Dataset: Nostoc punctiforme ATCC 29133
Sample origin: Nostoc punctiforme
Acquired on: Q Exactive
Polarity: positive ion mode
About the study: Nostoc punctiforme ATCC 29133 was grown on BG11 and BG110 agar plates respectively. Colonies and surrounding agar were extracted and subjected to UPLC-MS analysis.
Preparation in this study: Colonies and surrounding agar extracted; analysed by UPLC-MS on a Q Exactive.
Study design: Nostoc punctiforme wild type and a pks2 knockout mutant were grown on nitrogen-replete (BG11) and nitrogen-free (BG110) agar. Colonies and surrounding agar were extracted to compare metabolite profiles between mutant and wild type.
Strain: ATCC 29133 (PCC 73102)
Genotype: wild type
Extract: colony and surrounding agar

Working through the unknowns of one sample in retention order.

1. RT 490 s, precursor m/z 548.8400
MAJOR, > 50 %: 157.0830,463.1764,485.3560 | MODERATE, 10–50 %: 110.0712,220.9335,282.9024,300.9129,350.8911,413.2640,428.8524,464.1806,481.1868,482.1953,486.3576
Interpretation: Likely inorganic or metal-containing ion. A better scan would help confirm this. (p = 0.78)

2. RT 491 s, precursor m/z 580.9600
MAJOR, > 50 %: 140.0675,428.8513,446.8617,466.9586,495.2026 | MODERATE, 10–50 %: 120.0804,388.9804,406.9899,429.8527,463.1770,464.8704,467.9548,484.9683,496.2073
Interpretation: Likely inorganic or metal-containing ion. A better scan would help confirm this. (p = 0.66)

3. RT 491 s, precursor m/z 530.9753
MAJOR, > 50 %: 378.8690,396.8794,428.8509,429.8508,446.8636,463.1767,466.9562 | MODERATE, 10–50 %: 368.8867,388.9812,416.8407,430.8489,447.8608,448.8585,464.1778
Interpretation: Likely inorganic or metal-containing ion. (p = 0.80)

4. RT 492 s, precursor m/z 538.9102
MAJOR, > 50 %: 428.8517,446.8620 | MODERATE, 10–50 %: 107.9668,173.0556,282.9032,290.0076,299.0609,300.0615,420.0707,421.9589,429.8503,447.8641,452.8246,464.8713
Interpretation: Likely inorganic or metal-containing ion. (p = 0.80)

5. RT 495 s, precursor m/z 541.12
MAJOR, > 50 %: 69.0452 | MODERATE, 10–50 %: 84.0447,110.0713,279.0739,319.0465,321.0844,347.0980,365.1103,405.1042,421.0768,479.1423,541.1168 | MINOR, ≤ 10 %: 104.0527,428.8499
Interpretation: Small ions: 110.0713 C5H8N3+, 84.0447 C4H6NO+, 69.0452 C3H5N2+. Possible markers: 110.0713 (histidine immonium).

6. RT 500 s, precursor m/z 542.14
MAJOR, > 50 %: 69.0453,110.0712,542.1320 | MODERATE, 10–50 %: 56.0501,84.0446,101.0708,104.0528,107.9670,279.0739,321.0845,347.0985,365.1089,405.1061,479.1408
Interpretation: Small ions: 110.0712 C5H8N3+, 101.0708 C4H9N2O+, 84.0446 C4H6NO+, 69.0453 C3H5N2+, 56.0501 C3H6N+. Possible markers: 110.0712 (histidine immonium), 84.0446 (glutamate or glutamine fragment).

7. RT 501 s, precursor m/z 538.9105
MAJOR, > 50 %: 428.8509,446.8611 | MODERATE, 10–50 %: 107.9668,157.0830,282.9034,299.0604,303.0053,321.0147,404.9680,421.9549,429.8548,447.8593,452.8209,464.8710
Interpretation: Likely inorganic or metal-containing ion. (p = 0.80)

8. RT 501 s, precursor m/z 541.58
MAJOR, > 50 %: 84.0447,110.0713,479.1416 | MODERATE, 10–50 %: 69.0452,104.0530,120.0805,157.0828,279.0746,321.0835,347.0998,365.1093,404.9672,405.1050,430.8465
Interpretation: Small ions: 120.0805 C8H10N+, 110.0713 C5H8N3+, 84.0447 C4H6NO+, 69.0452 C3H5N2+. Possible markers: 120.0805 (phenylalanine immonium), 110.0713 (histidine immonium), 84.0447 (glutamate or glutamine fragment).

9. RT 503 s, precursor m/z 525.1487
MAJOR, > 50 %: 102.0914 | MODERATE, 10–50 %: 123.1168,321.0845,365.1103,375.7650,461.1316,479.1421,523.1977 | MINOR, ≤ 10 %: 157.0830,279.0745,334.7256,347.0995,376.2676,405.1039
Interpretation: Small ions: 123.1168 C9H15+, 102.0914 C5H12NO+.

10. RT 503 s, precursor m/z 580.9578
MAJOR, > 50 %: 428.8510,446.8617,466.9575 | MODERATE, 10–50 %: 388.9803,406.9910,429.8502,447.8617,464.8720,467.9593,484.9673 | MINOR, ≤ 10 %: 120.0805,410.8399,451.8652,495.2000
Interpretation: Likely inorganic or metal-containing ion. (p = 0.80)

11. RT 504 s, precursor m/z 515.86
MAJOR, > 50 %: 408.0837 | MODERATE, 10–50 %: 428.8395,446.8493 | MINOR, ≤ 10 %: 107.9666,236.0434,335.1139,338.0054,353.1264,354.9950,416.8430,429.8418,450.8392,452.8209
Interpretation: Likely inorganic or metal-containing ion. A better scan would help confirm this. (p = 0.78)

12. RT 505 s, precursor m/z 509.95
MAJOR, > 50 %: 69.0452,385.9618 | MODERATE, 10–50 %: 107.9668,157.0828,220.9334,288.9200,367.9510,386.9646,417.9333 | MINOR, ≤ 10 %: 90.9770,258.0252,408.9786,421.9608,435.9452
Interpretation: Likely inorganic or metal-containing ion. (p = 0.80)

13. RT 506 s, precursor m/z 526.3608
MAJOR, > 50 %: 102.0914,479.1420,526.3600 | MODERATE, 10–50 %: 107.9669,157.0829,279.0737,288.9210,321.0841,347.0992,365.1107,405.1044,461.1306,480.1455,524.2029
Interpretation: Small ions: 102.0914 C5H12NO+.

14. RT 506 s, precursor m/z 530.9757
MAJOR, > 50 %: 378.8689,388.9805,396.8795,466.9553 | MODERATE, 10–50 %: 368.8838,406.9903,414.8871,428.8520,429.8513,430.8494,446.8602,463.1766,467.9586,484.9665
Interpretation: Likely inorganic or metal-containing ion. (p = 0.80)

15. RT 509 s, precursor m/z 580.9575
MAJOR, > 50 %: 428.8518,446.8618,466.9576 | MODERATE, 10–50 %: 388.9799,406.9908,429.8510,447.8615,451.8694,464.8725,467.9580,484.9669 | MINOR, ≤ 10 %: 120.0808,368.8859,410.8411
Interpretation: Likely inorganic or metal-containing ion. (p = 0.80)

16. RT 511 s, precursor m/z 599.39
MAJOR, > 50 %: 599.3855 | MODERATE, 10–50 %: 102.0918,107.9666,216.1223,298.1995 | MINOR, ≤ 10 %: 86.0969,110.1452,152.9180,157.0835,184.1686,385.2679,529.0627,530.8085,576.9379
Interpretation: Small ions: 102.0918 C5H12NO+, 86.0969 C5H12N+. Possible markers: 86.0969 (leucine or isoleucine immonium).

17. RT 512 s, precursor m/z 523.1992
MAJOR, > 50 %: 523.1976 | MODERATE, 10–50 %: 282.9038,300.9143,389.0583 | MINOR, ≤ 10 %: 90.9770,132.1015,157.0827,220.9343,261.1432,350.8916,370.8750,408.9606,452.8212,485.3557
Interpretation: Not annotated.

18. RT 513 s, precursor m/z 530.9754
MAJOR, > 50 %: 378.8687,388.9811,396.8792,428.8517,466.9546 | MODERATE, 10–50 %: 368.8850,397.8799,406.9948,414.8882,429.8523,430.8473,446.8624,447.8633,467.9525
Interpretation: Likely inorganic or metal-containing ion. (p = 0.80)

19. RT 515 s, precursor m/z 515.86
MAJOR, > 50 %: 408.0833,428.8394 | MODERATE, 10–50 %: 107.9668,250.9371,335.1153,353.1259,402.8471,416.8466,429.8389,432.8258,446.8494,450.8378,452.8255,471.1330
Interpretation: Likely inorganic or metal-containing ion. A better scan would help confirm this. (p = 0.78)

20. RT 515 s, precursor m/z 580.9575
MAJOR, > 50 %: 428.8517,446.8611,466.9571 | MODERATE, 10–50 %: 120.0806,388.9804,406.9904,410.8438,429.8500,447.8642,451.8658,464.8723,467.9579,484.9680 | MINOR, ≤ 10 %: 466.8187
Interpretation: Likely inorganic or metal-containing ion. (p = 0.80)

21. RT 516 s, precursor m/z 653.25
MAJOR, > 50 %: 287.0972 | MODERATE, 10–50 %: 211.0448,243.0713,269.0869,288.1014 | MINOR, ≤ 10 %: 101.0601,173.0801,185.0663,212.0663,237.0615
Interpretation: Small ions: 101.0601 C5H9O2+.

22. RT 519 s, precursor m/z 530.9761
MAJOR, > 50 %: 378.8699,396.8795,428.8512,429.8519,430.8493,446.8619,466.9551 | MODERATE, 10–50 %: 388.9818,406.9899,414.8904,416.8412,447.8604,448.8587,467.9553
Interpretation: Likely inorganic or metal-containing ion. (p = 0.80)

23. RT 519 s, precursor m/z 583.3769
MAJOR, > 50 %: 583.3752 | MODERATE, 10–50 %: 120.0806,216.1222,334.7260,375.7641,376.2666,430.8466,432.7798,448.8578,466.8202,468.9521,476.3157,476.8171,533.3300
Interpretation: Small ions: 120.0806 C8H10N+. Possible markers: 120.0806 (phenylalanine immonium).

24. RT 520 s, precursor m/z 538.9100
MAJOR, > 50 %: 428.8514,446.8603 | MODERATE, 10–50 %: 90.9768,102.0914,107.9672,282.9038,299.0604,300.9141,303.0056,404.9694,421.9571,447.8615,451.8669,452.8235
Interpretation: Likely inorganic or metal-containing ion. (p = 0.80)

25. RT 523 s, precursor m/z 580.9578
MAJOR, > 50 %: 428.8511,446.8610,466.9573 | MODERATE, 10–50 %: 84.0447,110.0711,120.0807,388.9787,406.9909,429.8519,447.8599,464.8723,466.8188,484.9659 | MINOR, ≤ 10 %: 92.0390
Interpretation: Likely inorganic or metal-containing ion. (p = 0.80)

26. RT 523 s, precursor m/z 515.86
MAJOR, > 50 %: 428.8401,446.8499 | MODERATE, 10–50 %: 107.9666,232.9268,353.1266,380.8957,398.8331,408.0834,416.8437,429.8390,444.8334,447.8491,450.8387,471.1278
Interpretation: Likely inorganic or metal-containing ion. (p = 0.80)

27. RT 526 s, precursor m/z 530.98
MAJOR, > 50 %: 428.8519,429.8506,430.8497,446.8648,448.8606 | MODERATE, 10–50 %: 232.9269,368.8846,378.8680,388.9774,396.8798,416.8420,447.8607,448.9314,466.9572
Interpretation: Likely inorganic or metal-containing ion. (p = 0.80)

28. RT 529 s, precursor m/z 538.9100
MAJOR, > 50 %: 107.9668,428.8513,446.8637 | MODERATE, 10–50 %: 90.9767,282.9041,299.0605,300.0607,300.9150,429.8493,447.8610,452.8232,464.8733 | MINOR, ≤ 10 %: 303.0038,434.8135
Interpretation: Likely inorganic or metal-containing ion. (p = 0.80)

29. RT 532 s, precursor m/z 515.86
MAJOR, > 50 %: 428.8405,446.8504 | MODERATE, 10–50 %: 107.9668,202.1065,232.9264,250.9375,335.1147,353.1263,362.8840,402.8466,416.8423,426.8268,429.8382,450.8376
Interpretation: Likely inorganic or metal-containing ion. (p = 0.80)
